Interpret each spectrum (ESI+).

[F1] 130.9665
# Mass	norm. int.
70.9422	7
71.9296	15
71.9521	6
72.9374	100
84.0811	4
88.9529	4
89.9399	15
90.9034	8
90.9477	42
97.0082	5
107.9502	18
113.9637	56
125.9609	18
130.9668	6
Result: Likely inorganic or metal-containing ion. Retention time: 1.0 min.

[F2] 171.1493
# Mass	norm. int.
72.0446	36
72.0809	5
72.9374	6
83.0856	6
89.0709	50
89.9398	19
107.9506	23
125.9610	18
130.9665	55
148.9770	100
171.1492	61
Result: Tentative composition C9H19N2O+. Much of the strong signal is not assigned to this ion. Retention time: 1.1 min.

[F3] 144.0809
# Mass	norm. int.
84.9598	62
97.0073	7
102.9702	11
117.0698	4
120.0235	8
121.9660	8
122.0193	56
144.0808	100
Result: Likely inorganic or metal-containing ion. This scan alone may not settle the call. Retention time: 1.1 min.

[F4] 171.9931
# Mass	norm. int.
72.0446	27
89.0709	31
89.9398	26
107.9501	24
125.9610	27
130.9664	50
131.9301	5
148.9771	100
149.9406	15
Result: Likely inorganic or metal-containing ion. Retention time: 1.3 min.

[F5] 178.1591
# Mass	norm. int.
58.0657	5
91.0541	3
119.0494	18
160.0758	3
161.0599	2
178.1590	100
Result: Tentative composition C12H20N+. This scan alone may not settle the call. Retention time: 1.3 min.

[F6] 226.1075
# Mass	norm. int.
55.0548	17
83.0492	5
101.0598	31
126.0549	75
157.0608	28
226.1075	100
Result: Tentative composition C11H16NO4+. Retention time: 1.4 min.
Peak formulas, by exact mass: m/z 55.0548 C4H7+; m/z 83.0492 C5H7O+; m/z 101.0598 C5H9O2+; m/z 126.0549 C6H8NO2+; m/z 226.1075 C11H16NO4+ (precursor)
Candidates for C11H15NO4 [M+H]+, with the chance of each: 5-(3-hydroxy-2-methyl-4-oxo-1-pyridinyl)pentanoic acid, Cc1c(O)c(=O)ccn1CCCCC(=O)O: 35%; other: 65%

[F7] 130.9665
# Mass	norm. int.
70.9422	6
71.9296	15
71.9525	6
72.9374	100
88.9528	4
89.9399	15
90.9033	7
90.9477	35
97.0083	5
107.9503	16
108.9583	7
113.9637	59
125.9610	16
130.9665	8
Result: Likely inorganic or metal-containing ion. Retention time: 1.4 min.

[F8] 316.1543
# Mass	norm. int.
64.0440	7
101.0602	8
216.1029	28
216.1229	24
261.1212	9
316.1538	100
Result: Tentative composition C18H22NO4+. Retention time: 1.4 min.
Peak formulas, by exact mass: m/z 101.0602 C5H9O2+; m/z 216.1029 C13H14NO2+; m/z 216.1229 C10H18NO4+; m/z 316.1538 C18H22NO4+ (precursor)

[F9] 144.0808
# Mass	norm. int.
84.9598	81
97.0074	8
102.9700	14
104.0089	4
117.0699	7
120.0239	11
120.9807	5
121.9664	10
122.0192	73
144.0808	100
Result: Likely inorganic or metal-containing ion. This scan alone may not settle the call. Retention time: 1.5 min.

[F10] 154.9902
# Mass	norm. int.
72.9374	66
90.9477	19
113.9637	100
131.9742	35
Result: Likely inorganic or metal-containing ion. Retention time: 1.5 min.

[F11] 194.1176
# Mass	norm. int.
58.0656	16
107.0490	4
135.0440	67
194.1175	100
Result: [M]+ of C11H16NO2; best candidate, uncertain: (4-carboxyphenyl)methyl-trimethylazanium, C[N+](C)(C)Cc1ccc(C(=O)O)cc1. Retention time: 1.5 min.
Peak formulas, by exact mass: m/z 58.0656 C3H8N+; m/z 107.0490 C7H7O+ (C4H9NO lost); m/z 135.0440 C8H7O2+ (C3H9N lost); m/z 194.1175 C11H16NO2+ (precursor)
Candidates for C11H16NO2 [M]+, with the chance of each: (4-carboxyphenyl)methyl-trimethylazanium, C[N+](C)(C)Cc1ccc(C(=O)O)cc1: 58%; (3-carboxyphenyl)methyl-trimethylazanium, C[N+](C)(C)Cc1cccc(C(=O)O)c1: 6%; other: 36%

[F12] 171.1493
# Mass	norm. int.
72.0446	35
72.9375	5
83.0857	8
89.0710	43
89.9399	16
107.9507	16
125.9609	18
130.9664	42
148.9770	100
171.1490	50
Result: Tentative composition C9H19N2O+. Much of the strong signal is not assigned to this ion. Retention time: 1.6 min.

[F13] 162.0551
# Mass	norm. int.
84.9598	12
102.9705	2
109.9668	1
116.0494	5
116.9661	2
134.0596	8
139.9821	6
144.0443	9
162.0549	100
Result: Tentative composition C9H8NO2+. Retention time: 1.6 min.
Peak formulas, by exact mass: m/z 116.0494 C8H6N+ (CH2O2 lost); m/z 134.0596 C8H8NO+ (CO lost); m/z 144.0443 C9H6NO+ (H2O lost); m/z 162.0549 C9H8NO2+ (precursor)
Candidates for C9H7NO2 [M+H]+, with the chance of each: quinoline-2,6-diol, Oc1ccc2nc(O)ccc2c1: 6%; Quinoline-4,8-diol, Oc1ccnc2c(O)cccc12: 4%; 2,8-Quinolinediol, O=c1ccc2cccc(O)c2[nH]1: 4%; 2,4-Quinolinediol, Oc1cc(O)c2ccccc2n1: 4%; other: 82%

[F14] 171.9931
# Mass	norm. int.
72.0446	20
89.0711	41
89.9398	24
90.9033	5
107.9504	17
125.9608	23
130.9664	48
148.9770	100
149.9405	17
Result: Likely inorganic or metal-containing ion. Retention time: 1.7 min.

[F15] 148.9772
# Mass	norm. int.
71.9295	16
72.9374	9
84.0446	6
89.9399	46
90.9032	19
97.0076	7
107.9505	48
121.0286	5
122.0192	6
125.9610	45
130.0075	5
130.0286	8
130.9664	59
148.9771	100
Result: Likely inorganic or metal-containing ion. Retention time: 1.9 min.

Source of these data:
Source: Rattus
Mass spectrometer: Q Exactive
Preparation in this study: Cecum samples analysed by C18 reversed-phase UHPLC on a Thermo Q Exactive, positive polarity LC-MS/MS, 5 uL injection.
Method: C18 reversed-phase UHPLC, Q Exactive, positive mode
Material: cecum
Study: SEED - Rat Cecum
